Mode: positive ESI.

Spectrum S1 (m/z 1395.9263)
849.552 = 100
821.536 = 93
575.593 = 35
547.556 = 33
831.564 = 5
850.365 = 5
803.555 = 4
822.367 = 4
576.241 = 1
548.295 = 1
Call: Tentative composition C75H138NaO17P2+. This scan alone may not settle the call. Much of the strong signal is not assigned to this ion. Retention 3915 s.

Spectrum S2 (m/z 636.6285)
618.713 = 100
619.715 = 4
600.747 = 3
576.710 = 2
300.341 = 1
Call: Tentative composition C41H82NO3+. This scan alone may not settle the call. Much of the strong signal is not assigned to this ion. Retention 3917 s.

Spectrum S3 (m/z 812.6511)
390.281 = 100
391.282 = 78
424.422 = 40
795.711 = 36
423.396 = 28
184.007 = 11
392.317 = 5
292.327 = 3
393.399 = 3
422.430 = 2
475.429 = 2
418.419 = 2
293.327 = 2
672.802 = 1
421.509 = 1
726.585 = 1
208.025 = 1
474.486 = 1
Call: Tentative composition C47H91NO7P+. Retention 3918 s.

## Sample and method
Organism or sample type: Homo sapiens
Acquired on: LTQ Orbitrap Velos
Treatment: icMERS-CoV infection
Method: lipidomics, positive mode, LTQ Orbitrap Velos, HSS T3 column
Material: primary human airway epithelial cells
Extract: MPLEx chloroform/methanol, organic phase
Time: 0 h
Study: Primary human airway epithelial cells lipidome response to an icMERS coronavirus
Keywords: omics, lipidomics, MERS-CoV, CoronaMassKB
